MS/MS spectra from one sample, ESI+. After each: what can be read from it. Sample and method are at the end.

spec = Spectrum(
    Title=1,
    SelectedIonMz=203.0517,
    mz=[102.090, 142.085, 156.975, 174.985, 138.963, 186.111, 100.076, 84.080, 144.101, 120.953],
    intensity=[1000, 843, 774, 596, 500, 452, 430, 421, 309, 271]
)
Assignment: Reads as inorganic or metal-containing ion. A better scan would help confirm this. (p = 0.73). Observed at 0.3 min.

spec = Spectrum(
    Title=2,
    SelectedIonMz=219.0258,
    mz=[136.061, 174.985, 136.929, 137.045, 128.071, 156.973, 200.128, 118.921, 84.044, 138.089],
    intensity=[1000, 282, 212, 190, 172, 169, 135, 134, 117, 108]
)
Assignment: Reads as inorganic or metal-containing ion. A better scan would help confirm this. (p = 0.74). Observed at 0.3 min.

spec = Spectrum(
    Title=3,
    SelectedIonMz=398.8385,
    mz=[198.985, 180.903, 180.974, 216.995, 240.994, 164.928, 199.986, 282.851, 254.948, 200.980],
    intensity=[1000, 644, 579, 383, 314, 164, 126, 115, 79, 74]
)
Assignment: Reads as inorganic or metal-containing ion. (p = 0.80). Observed at 0.3 min.

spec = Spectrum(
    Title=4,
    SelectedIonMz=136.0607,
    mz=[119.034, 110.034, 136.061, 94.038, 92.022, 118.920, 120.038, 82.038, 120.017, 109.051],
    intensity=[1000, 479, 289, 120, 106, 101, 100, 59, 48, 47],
    label=["C4H7O4+ (loss of NH3)", "", "C4H10NO4+ (precursor)", "", "", "", "", "", "", ""]
)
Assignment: Best ion formula, uncertain: C4H10NO4+. (p = 0.87). Observed at 0.3 min.

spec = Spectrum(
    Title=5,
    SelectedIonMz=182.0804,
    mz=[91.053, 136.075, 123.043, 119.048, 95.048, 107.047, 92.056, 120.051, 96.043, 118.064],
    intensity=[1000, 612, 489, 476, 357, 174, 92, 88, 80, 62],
    label=["C7H7+ benzyl/tropylium", "C8H10NO+ tyrosine immonium", "C7H7O2+ (loss of C2H5NO)", "C8H7O+ (loss of CH5NO2)", "C6H7O+ (*c1ccc(O)cc1)", "C7H7O+ hydroxybenzyl", "", "", "C5H6NO+ (loss of C4H6O2)", "C8H8N+ (loss of CH2O2 + H2O)"]
)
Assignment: Likely Tyrosine, NC(Cc1ccc(O)cc1)C(=O)O (C9H11NO3, [M+H]+). (p = 0.90). Observed at 0.3 min.
Ranked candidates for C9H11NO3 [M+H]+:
Tyrosine, NC(Cc1ccc(O)cc1)C(=O)O (0.90)
something else (0.10)

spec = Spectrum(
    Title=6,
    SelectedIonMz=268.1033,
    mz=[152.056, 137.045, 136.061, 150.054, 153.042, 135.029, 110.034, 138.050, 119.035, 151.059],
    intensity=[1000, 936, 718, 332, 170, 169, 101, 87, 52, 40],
    label=["C5H6N5O+ (loss of C5H8O3)", "C5H5N4O+ (loss of C5H9NO3)", "C5H6N5+ (loss of C5H8O4)", "C8H8NO2+ (loss of C2H6N4O2)", "", "C5H3N4O+ (loss of C5H11NO3)", "C4H4N3O+ (loss of C6H10N2O3)", "", "", ""]
)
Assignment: Tentatively Adenosine, Nc1ncnc2c1ncn2C1OC(CO)C(O)C1O (C10H13N5O4, [M+H]+). Likely class: Purine nucleosides. (p = 0.64). Observed at 0.4 min.
Ranked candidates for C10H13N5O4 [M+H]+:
Adenosine, Nc1ncnc2c1ncn2C1OC(CO)C(O)C1O (0.64)
2'-Deoxyguanosine, N=c1nc(O)c2ncn(C3CC(O)C(CO)O3)c2[nH]1 (0.03)
something else (0.33)

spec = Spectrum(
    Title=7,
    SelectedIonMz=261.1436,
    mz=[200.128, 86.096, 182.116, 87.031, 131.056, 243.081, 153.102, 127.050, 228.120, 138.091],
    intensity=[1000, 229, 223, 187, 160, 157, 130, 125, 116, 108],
    label=["C10H18NO3+ (loss of CH3NO2)", "C5H12N+ (loss of C6H9NO5)", "C10H16NO2+ (loss of CH5NO3)", "", "", "", "C8H13N2O+ (loss of C3H8O4)", "C5H7N2O2+ (loss of C6H14O3)", "", "C8H12NO+ (loss of C3H9NO4)"]
)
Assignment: Best ion formula, uncertain: C11H21N2O5+. A better scan would help confirm this. (p = 0.80). Observed at 0.4 min.

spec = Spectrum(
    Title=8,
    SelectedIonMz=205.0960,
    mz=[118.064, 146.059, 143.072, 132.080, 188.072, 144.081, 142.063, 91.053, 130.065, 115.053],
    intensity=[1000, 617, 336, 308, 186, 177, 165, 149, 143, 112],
    label=["C8H8N+ (*c1c[nH]c2ccccc12)", "C9H8NO+ (loss of C2H5NO)", "", "C9H10N+ (*Cc1c[nH]c2ccccc12)", "", "C10H10N+ (loss of CH3NO2)", "C10H8N+ (loss of CH5NO2)", "C7H7+ (loss of C4H6N2O2)", "C9H8N+ indolylmethyl (quinolinium)", "C9H7+ (loss of C2H6N2O2)"]
)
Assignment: Likely Tryptophan, NC(Cc1c[nH]c2ccccc12)C(=O)O (C11H12N2O2, [M+H]+). (p = 0.71). Observed at 1.0 min.
Ranked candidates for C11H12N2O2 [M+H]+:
Tryptophan, NC(Cc1c[nH]c2ccccc12)C(=O)O (0.71)
something else (0.29)

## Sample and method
Sample origin: Ceratotherium simum simum
Acquired on: maXis
Preparation in this study: Fecal samples extracted with methanol; C18 reversed-phase UHPLC on Bruker maXis QTOF, positive mode LC-MS/MS.
Extract: methanol
Material: feces
Method: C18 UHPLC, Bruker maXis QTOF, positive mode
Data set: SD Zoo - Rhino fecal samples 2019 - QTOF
Tags: rhino, transition, fecal metabolome
